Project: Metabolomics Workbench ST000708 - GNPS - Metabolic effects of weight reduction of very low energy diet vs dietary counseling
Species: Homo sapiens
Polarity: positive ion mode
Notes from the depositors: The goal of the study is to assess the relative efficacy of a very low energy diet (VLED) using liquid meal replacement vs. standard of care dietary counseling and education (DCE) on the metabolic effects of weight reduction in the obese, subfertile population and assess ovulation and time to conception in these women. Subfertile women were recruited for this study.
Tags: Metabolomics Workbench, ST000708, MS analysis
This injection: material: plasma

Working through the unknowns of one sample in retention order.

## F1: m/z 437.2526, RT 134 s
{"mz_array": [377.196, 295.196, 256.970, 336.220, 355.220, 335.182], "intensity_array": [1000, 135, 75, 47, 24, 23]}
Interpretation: Ion formula probably C25H33N4O3+. Estimated probability 0.62.
Annotated peaks: 377.196: C22H25N4O2+

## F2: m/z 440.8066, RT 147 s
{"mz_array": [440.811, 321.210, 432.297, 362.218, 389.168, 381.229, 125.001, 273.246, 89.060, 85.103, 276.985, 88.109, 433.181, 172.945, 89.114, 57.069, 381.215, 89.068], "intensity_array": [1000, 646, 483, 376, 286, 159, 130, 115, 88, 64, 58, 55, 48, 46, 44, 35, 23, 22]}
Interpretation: Low-mass fragments fit 89.060 C4H9O2+, 57.069 C4H9+. No confident formula. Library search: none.

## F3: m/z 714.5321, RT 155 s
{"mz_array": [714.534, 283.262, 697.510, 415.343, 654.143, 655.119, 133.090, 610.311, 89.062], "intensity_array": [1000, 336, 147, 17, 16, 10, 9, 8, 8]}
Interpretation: Tentatively CCCCCCCCCCCCCCCC(=O)OCCOCCOCCOCCOCCOCCOCCOCCOCCOCCO or a related isomer (C36H72O12, [M+NH4]+). Likely class: Fatty Acyls. Estimated probability 0.67.
Ranked candidates for C36H72O12 [M+NH4]+: CCCCCCCCCCCCCCCC(=O)OCCOCCOCCOCCOCCOCCOCCOCCOCCOCCO 0.67; something else 0.33
Annotated peaks: 283.262: C18H35O2+; 697.510: C36H73O12+; 714.534: C36H76NO12+ (precursor)

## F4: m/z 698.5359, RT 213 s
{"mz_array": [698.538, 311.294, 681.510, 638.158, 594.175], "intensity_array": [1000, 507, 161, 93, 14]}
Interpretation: Neutral losses: NH3 to 681.510. Candidate ion formulas, none certain: C43H72NO6+, score 0.70. Top candidate: [M+NH4]+ of C43H68O6. If C43H72NO6+: main product ions: 681.510 C43H69O6+, 311.294 C20H39O2+. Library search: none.

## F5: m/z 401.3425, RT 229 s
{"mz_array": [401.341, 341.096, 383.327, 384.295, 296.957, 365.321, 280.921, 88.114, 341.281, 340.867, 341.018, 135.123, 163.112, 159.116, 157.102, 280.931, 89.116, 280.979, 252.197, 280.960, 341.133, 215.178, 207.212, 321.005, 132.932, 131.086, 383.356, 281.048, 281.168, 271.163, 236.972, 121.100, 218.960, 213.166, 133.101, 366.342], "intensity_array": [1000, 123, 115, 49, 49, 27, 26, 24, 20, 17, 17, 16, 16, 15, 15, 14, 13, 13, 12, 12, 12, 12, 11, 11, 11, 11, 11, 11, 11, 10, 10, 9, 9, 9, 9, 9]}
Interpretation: Neutral losses: 2 H2O to 365.321. Low-mass fragments fit 163.112 C11H15O+, 157.102 C12H13+, 133.101 C10H13+, 131.086 C10H11+. No confident formula. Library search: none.

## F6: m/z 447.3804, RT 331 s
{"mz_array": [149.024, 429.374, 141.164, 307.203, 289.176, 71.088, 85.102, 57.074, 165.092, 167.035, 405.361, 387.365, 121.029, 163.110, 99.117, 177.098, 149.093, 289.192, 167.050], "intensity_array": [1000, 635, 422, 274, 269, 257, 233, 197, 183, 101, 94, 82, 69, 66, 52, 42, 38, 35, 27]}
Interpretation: Low-mass fragments fit 141.164 C10H21+, 99.117 C7H15+. No confident formula. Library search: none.

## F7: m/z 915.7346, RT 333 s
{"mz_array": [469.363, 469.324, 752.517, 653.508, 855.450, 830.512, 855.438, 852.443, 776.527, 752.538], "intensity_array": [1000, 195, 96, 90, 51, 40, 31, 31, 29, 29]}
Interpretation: Ion formula probably C58H100NaO6+. A better scan would help confirm this. Estimated probability 0.74.
Annotated peaks: 469.363: C29H50NaO3+; 653.508: C40H70NaO5+

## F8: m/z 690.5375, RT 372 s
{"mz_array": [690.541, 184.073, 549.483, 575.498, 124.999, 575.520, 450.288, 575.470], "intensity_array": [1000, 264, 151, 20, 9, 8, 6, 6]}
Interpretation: A weak lead: PC O-30:1, C38H76NO7P, [M+H]+. A better scan would help confirm this. Estimated probability 0.65.
Annotated peaks: 184.073: C5H15NO4P+; 690.541: C38H77NO7P+ (precursor)

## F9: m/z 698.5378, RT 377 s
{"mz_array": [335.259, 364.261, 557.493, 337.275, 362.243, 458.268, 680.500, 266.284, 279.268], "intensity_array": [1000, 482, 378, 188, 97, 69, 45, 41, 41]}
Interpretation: Candidate ion formulas, none certain: C43H72NO6+, score 0.12. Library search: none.

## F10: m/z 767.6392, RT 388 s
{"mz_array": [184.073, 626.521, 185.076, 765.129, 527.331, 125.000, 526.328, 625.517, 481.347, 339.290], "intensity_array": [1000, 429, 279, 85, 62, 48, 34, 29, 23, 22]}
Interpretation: Probably SM 40:2;O2, C45H89N2O6P, as [M+H-H2O]+. Estimated probability 0.84.
Annotated peaks: 125.000: C2H6O4P+; 184.073: C5H15NO4P+

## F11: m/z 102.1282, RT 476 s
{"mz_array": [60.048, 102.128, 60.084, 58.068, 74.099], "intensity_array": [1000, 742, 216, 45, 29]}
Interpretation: Ion formula probably C6H16N+. Much of the strong signal is not assigned to this ion.

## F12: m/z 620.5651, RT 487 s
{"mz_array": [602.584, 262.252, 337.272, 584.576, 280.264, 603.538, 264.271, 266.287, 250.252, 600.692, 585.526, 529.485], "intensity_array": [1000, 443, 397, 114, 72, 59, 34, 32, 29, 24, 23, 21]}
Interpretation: Ion formula probably C39H74NO4+.

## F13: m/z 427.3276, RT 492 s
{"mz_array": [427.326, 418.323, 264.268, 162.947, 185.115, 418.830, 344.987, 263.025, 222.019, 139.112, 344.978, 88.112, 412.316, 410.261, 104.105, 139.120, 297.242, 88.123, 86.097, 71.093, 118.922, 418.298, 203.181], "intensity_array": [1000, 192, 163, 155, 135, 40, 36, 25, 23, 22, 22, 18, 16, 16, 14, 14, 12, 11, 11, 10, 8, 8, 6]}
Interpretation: Low-mass fragments fit 139.112 C9H15O+, 88.112 C5H14N+, 86.097 C5H12N+. No confident formula. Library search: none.

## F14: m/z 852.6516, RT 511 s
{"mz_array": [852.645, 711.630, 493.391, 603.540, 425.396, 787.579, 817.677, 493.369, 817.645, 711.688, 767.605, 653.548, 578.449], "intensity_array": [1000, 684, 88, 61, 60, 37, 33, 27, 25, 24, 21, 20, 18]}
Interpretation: Ion formula probably C49H91NO8P+. A better scan would help confirm this. Estimated probability 0.71.
Annotated peaks: 493.391: C30H53O5+; 711.630: C47H83O4+; 852.645: C49H91NO8P+ (precursor)

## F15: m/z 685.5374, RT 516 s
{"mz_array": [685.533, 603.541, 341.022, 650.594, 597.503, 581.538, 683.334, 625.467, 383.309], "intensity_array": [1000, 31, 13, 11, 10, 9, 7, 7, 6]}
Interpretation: Ion formula C41H74NaO6+; adduct and structure open. Another ion of the same compound would help confirm this.

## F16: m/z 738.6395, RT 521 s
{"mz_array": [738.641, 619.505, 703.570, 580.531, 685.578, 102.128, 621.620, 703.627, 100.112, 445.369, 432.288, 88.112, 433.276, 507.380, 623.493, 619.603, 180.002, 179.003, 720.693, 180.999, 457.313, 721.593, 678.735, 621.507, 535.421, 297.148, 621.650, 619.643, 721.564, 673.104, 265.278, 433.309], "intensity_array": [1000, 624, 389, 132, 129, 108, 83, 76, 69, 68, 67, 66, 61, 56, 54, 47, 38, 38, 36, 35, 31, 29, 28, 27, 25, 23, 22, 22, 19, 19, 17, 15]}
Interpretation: Low-mass fragments fit 102.128 C6H16N+, 100.112 C6H14N+, 88.112 C5H14N+. No confident formula. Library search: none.
